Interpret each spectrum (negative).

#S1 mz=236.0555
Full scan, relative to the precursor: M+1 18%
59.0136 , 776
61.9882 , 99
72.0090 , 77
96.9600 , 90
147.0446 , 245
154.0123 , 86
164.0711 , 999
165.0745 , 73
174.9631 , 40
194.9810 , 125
[M-H]- of C11H11NO5; a weak lead is N-(carboxycarbonyl)-phenylalanine, O=C(O)C(=O)NC(Cc1ccccc1)C(=O)O or something close to it. Class: Carboxylic acids and derivatives. Confidence 0.52. Eluted at 16 s. Energy setting: 30.
Candidates for C11H11NO5 [M-H]-, with the chance of each: 0.44 N-(carboxycarbonyl)-phenylalanine, O=C(O)C(=O)NC(Cc1ccccc1)C(=O)O | 0.56 other
Annotated peaks: m/z 59.0136 C2H3O2- (loss of C9H7NO3) | m/z 72.0090 C2H2NO2- (loss of C9H8O3) | m/z 147.0446 C9H7O2- (loss of C2H3NO3) | m/z 164.0711 C9H10NO2- (loss of C2O3)

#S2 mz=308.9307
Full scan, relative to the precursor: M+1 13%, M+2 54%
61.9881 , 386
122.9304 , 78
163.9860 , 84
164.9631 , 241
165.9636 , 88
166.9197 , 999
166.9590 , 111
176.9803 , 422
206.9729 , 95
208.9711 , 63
Likely inorganic or metal-containing ion. Confidence 0.65. Eluted at 19 s. Energy setting: 30.

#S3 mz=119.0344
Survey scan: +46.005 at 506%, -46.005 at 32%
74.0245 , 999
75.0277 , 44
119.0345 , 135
Ion formula C4H7O4-; adduct and structure open. Much of the strong signal is not assigned to this ion. Eluted at 23 s. Energy setting: 30.

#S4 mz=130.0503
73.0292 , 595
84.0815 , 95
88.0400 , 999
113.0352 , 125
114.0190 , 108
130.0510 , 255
Ion C5H8NO3-, likely [M-H]- of C5H9NO3; structure open. Confidence 0.89. The spectrum may be mixed. Eluted at 27 s. Energy setting: 30.
Candidates for C5H9NO3 [M-H]-, with the chance of each: 0.36 N-acetylalanine, CC(=O)NC(C)C(=O)O | 0.11 N-Acetyl-beta-alanine, CC(=O)NCCC(=O)O | 0.09 2-(1-hydroxyethenylamino)propanoic acid, C=C(O)NC(C)C(=O)O | 0.44 other
Annotated peaks: m/z 73.0292 C3H5O2- (loss of C2H3NO) | m/z 88.0400 C3H6NO2- (loss of C2H2O) | m/z 114.0190 C4H4NO3- (loss of CH4) | m/z 130.0510 C5H8NO3- (precursor)

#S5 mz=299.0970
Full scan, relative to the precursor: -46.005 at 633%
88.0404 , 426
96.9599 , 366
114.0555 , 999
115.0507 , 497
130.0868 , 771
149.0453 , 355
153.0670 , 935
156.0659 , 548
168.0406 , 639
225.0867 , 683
Tentative composition C10H19O10-. This scan alone may not settle the call. Much of the strong signal is not assigned to this ion. Eluted at 29 s. Energy setting: 30.

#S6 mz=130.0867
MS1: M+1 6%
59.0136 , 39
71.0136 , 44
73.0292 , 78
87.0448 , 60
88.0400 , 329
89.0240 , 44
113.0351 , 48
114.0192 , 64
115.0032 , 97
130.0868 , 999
Ion formula C6H12NO2-; adduct and structure open. This scan alone may not settle the call. Confidence 0.97. Eluted at 31 s. Energy setting: 30.
Annotated peaks: m/z 59.0136 C2H3O2- (loss of C4H9N) | m/z 71.0136 C3H3O2- (loss of C3H9N) | m/z 73.0292 C3H5O2- (loss of C3H7N) | m/z 87.0448 C4H7O2- (loss of C2H5N) | m/z 88.0400 C3H6NO2- (loss of C3H6) | m/z 130.0868 C6H12NO2- (precursor)

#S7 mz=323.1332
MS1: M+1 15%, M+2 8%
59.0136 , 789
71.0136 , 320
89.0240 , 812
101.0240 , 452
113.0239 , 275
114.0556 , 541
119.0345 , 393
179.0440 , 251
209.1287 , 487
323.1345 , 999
Ion C13H23O9-, likely [M-H]- of C13H24O9; structure open. Confidence 0.88. Eluted at 34 s. Energy setting: 30.
Annotated peaks: m/z 59.0136 C2H3O2- | m/z 71.0136 C3H3O2- | m/z 89.0240 C3H5O3- | m/z 101.0240 C4H5O3- | m/z 113.0239 C5H5O3- | m/z 119.0345 C4H7O4- | m/z 323.1345 C13H23O9- (precursor)

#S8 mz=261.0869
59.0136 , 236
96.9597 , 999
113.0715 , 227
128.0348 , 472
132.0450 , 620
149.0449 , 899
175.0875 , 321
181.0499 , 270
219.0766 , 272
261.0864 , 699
Ion formula C13H13N2O4-; adduct and structure open. Confidence 1.00. The spectrum may be mixed. Eluted at 44 s. Energy setting: 30.
Annotated peaks: m/z 59.0136 C2H3O2- | m/z 113.0715 C5H9N2O- (loss of C8H4O3) | m/z 128.0348 C5H6NO3- (loss of C8H7NO) | m/z 132.0450 C8H6NO- (loss of C5H7NO3) | m/z 175.0875 C10H11N2O- (loss of C3H2O3) | m/z 181.0499 C9H9O4- (loss of C4H4N2) | m/z 219.0766 C11H11N2O3- (loss of C2H2O) | m/z 261.0864 C13H13N2O4- (precursor)

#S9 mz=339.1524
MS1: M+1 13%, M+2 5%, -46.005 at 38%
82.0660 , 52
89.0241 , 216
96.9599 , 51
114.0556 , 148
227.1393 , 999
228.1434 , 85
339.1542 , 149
By mass alone: 114.0556 C5H8NO2-, 89.0241 C3H5O3-, 82.0660 C5H8N-. Commonly read as 89.0241 (lactate), though other structures fit. Eluted at 78 s. Energy setting: 30.

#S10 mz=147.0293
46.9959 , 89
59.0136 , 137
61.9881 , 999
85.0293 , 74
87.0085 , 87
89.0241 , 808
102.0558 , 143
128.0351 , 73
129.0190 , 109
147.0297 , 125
Ion formula C5H7O5-; adduct and structure open. The spectrum may be mixed. Eluted at 84 s. Energy setting: 30.

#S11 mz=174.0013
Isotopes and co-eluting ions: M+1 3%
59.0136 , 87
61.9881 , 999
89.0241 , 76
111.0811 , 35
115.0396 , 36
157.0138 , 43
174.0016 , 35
No annotation. Eluted at 91 s. Energy setting: 30.

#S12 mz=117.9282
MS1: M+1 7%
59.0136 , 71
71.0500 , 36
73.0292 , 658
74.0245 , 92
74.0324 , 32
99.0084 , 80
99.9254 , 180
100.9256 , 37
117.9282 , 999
Not annotated. Eluted at 137 s. Energy setting: 30.

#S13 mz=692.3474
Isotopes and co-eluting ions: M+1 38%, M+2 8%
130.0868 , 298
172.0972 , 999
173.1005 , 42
Formula candidates: C32H54NO15- 0.70; C43H51NO5P- 0.10. Under C32H54NO15-: main product ions: 172.0972 C8H14NO3-, 130.0868 C6H12NO2-. Eluted at 162 s. Energy setting: 30.

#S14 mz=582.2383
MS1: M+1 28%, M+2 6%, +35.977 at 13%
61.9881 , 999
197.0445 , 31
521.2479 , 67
Formula candidates: C25H44NO10S2- 0.09. Eluted at 162 s. Energy setting: 30.

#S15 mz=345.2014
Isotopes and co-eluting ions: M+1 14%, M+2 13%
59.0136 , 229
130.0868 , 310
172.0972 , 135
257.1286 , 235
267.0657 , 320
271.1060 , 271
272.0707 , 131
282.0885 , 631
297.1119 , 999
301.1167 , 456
By mass alone: 172.0972 C8H14NO3-, 130.0868 C6H12NO2-, 59.0136 C2H3O2-. Eluted at 163 s. Energy setting: 30.

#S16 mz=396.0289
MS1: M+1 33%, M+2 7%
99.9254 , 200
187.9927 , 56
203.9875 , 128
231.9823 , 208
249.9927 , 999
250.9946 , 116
Formula candidates: C15H11FN3O7S- 0.24. Eluted at 169 s. Energy setting: 30.

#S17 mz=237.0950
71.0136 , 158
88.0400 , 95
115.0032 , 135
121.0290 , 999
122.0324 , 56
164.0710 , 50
[M-H]- of C12H15NO4; a weak lead is N-lactoyl-phenylalanine, CC(O)C(=O)NC(Cc1ccccc1)C(=O)O or something close to it. Class: Carboxylic acids and derivatives. What was isolated is the M+1 isotope of that ion. Confidence 0.56. The spectrum may be mixed. Eluted at 170 s. Energy setting: 30.

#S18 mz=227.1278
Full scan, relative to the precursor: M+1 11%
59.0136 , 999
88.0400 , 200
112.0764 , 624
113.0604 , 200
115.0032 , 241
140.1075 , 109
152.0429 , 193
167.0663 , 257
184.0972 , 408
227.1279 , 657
Ion formula C12H19O4-; adduct and structure open. Eluted at 172 s. Energy setting: 30.

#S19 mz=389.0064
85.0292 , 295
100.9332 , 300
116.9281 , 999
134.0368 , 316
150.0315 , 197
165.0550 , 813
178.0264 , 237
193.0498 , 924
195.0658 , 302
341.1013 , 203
By mass alone: 85.0292 C4H5O2-. The spectrum may be mixed. Eluted at 179 s. Energy setting: 30.

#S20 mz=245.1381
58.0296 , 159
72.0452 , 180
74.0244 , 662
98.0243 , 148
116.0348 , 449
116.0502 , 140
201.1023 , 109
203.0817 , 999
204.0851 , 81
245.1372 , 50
Tentative composition C12H21O5-. This ion alone may not settle the call. Much of the strong signal is not assigned to this ion. The spectrum may be mixed. Eluted at 183 s. Energy setting: 30.

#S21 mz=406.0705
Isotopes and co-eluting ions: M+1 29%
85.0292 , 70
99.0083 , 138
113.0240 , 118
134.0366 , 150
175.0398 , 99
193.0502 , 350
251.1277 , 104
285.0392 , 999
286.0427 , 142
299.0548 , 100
Likely multiply charged ion. This ion alone may not settle the call. Confidence 0.90. Eluted at 185 s. Energy setting: 30.

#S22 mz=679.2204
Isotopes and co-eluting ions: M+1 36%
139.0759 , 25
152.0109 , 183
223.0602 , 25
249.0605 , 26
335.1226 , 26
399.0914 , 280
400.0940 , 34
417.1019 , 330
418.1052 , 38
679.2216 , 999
By mass alone: 139.0759 C8H11O2-. Eluted at 185 s. Energy setting: 30.

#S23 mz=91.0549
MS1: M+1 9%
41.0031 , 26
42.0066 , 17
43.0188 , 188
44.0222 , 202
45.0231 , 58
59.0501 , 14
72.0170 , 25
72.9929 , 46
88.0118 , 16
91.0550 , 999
Ion formula C7H7-; adduct and structure open. Possibly formed in the source. Eluted at 192 s. Energy setting: 30.

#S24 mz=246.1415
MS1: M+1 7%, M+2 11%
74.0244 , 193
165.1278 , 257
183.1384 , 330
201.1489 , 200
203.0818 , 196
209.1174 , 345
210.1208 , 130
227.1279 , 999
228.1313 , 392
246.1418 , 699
[M-H]- of C12H22O5; a weak lead is 3-hydroxydodecanedioic acid, O=C(O)CCCCCCCCC(O)CC(=O)O or something close to it. Class: Hydroxy acids and derivatives. What was isolated is the M+1 isotope of that ion. Confidence 0.62. Eluted at 199 s. Energy setting: 30.

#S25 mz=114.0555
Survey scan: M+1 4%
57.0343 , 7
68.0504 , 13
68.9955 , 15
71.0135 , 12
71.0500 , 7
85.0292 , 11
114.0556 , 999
Ion formula C5H8NO2-; adduct and structure open. Class: Carboxylic acids and derivatives. Confidence 1.00. Eluted at 200 s. Energy setting: 30.
Annotated peaks: m/z 57.0343 C3H5O- (loss of C2H3NO) | m/z 68.0504 C4H6N- (loss of CH2O2) | m/z 71.0135 C3H3O2- (loss of C2H5N) | m/z 71.0500 C4H7O- (loss of HNCO) | m/z 85.0292 C4H5O2- (loss of CH3N) | m/z 114.0556 C5H8NO2- (precursor)

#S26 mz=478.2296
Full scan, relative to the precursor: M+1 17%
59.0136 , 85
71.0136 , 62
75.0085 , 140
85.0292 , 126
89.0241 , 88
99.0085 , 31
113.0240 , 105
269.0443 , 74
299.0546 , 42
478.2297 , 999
Likely multiply charged ion. This ion alone may not settle the call. Confidence 0.90. Eluted at 201 s. Energy setting: 30.

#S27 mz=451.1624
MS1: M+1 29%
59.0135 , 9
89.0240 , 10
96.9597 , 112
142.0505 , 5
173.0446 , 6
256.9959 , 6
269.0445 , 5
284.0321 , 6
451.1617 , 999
By mass alone: 173.0446 C7H9O5-, 89.0240 C3H5O3-, 59.0135 C2H3O2-. Eluted at 212 s. Energy setting: 30.

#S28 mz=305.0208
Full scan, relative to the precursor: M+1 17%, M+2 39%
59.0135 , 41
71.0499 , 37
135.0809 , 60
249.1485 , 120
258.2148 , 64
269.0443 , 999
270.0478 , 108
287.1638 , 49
Ion C15H10ClO5-, likely [M+Cl]- of C15H10O5; structure open. Confidence 0.86. Eluted at 220 s. Energy setting: 30.
Annotated peaks: m/z 59.0135 C2H3O2- | m/z 269.0443 C15H9O5- (loss of HCl)

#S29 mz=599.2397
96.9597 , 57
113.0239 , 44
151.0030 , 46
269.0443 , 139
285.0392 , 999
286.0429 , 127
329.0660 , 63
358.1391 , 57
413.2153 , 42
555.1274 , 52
Likely multiply charged ion. This ion alone may not settle the call. Confidence 0.90. The spectrum may be mixed. Eluted at 220 s. Energy setting: 30.

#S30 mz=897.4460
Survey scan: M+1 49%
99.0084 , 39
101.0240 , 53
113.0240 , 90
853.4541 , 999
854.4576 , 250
By mass alone: 113.0240 C5H5O3-, 101.0240 C4H5O3-. Eluted at 238 s. Energy setting: 30.

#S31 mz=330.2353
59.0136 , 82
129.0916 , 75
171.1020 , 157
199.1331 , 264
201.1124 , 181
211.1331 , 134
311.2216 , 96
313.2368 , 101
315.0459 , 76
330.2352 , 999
Ion C18H33O5-, likely [M-H]- of C18H34O5; structure open. What was isolated is the M+1 isotope of that ion. Confidence 0.91. Eluted at 239 s. Energy setting: 30.

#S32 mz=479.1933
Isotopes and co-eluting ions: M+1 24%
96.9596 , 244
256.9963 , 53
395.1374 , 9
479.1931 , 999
Ion C21H35O10S-, likely [M-H]- of C21H36O10S; structure open. Confidence 0.76. Eluted at 269 s. Energy setting: 30.
Annotated peaks: m/z 96.9596 HO4S- | m/z 256.9963 C6H9O9S- | m/z 479.1931 C21H35O10S- (precursor)

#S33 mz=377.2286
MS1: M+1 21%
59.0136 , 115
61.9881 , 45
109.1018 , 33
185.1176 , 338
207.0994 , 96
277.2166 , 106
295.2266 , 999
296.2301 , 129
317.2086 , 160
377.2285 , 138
Ion C20H34NaO5-, likely [M+Na-2H]- of C20H36O5; structure open. This ion alone may not settle the call. Confidence 0.78. Eluted at 275 s. Energy setting: 30.
Annotated peaks: m/z 59.0136 C2H3O2- | m/z 185.1176 C10H17O3- (loss of C10H17NaO2) | m/z 207.0994 C10H16NaO3- (loss of C10H18O2) | m/z 277.2166 C18H29O2- (loss of C2H5NaO3) | m/z 295.2266 C18H31O3- (loss of C2H3NaO2) | m/z 317.2086 C18H30NaO3- (loss of C2H4O2) | m/z 377.2285 C20H34NaO5- (precursor)

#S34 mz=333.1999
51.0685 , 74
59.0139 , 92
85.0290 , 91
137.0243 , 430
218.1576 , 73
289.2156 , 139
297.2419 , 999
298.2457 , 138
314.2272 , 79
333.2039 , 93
By mass alone: 85.0290 C4H5O2-, 59.0139 C2H3O2-. The spectrum may be mixed. Eluted at 280 s. Energy setting: 30.

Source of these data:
Sample origin: Medicago sativa (alfalfa silage)
MS platform: Thermo Orbitrap Exploris 120
Study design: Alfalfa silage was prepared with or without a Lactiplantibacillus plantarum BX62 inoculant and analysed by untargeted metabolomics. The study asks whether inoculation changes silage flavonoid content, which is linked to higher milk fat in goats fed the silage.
Treatment: no inoculation (water spray control)
Method: negative mode
Material: alfalfa silage
Sample metadata: sample source: CK Silage; chromatography: Reversed phase; Phenomenex Kinetex HILIC (50 x 2.1 mm, 2.6 μm)
Dataset: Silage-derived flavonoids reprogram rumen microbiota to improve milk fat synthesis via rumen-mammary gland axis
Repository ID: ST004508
